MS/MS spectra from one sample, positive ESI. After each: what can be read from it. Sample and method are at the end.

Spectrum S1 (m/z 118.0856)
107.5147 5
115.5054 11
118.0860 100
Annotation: Tentative composition C5H12NO2+. This scan alone may not settle the call. Retention time: 1.0 min.

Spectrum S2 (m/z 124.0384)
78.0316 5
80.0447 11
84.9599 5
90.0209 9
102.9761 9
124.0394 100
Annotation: Tentative composition C6H6NO2+. Retention time: 1.4 min.

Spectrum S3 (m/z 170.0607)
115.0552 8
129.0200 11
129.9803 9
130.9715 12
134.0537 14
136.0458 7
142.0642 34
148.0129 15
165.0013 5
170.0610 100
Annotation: Tentative composition C11H8NO+. Retention time: 1.6 min.

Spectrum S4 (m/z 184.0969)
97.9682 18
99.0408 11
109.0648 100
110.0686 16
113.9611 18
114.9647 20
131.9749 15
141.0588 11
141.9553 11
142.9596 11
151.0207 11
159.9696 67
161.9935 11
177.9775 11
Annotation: Tentative composition C9H14NO3+. Some main peaks are unassigned, so the spectrum may be mixed. Retention time: 2.0 min.

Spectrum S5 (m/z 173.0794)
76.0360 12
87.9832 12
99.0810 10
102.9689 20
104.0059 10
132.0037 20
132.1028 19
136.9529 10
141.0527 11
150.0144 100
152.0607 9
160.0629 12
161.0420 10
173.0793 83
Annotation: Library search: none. Formula: undetermined. Losses from the precursor: CH4O to 141.0527. Retention time: 2.0 min.

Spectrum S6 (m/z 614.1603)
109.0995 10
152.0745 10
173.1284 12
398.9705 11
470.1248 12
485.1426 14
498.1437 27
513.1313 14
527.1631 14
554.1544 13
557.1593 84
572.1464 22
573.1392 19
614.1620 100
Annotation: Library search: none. Formula candidates: C26H29N3NaO13+ 0.08. Losses from the precursor: C2H2O to 572.1464. Retention time: 3.4 min.

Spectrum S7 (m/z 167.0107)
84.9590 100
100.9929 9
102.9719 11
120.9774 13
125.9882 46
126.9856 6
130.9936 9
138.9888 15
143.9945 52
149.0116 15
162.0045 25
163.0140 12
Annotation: Likely inorganic or metal-containing ion. Estimated probability 0.80. Retention time: 3.7 min.

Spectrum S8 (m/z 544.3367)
184.0733 100 C5H15NO4P+
186.0772 4
465.0051 3
483.2448 4
498.4880 11
499.0064 3
507.4909 15
510.0094 5
519.0016 5
519.5052 3
526.5017 3
532.7616 3
542.3188 7
544.3397 38 C28H51NO7P+ (precursor)
Annotation: Likely formula C28H50NO7P ([M+H]+, ion C28H51NO7P+). This scan alone may not settle the call. Estimated probability 0.75. Retention time: 3.7 min.

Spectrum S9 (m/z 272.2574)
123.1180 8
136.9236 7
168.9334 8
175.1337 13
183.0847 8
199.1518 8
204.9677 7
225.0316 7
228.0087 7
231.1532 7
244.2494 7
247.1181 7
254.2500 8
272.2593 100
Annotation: The ion is C16H34NO2+. This scan alone may not settle the call. Retention time: 4.6 min.

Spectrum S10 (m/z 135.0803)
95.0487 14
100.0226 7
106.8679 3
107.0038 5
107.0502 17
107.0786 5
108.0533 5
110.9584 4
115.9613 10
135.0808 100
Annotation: Likely formula C9H10O ([M+H]+, ion C9H11O+). Retention time: 5.9 min.

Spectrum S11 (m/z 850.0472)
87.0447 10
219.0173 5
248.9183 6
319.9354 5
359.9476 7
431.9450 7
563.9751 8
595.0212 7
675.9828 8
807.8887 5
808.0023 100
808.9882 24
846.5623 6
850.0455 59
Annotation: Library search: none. Formula: undetermined. Losses from the precursor: C3H6 to 808.0023. Retention time: 6.0 min.

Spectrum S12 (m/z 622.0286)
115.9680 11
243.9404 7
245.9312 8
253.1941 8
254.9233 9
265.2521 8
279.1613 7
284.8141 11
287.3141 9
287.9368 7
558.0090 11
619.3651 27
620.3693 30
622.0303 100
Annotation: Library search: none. Formula: undetermined. Losses from the precursor: CH2O2 + H2O to 558.0090. Retention time: 10.0 min.

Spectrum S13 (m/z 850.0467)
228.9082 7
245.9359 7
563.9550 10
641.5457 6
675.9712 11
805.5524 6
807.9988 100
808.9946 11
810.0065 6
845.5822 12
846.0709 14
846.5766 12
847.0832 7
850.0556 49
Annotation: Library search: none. Formula: undetermined. Losses from the precursor: C3H6 to 807.9988. Retention time: 10.4 min.

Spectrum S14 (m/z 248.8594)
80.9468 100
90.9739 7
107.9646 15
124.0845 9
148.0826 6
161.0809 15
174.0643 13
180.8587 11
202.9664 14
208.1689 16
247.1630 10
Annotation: Likely inorganic or metal-containing ion. This scan alone may not settle the call. Estimated probability 0.78. Retention time: 12.9 min.

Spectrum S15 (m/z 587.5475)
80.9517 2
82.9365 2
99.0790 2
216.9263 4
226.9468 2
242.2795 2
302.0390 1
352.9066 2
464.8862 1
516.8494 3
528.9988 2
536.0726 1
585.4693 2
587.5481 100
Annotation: The ion is C36H72N2NaO2+. Another ion of the same compound would help confirm this. Retention time: 14.0 min.

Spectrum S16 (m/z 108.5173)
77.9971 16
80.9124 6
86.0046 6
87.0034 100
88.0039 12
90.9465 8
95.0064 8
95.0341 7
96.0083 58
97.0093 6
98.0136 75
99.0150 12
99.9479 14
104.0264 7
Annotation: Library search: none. Formula: undetermined. Retention time: 14.7 min.

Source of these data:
Organism: Mus musculus
Instrument: Bruker impact HD (Q-TOF)
Preparation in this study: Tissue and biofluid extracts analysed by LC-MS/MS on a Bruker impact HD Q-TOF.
This injection: treatment: poly(I:C) (maternal immune stimulation); time: embryonic day 17.5
Project: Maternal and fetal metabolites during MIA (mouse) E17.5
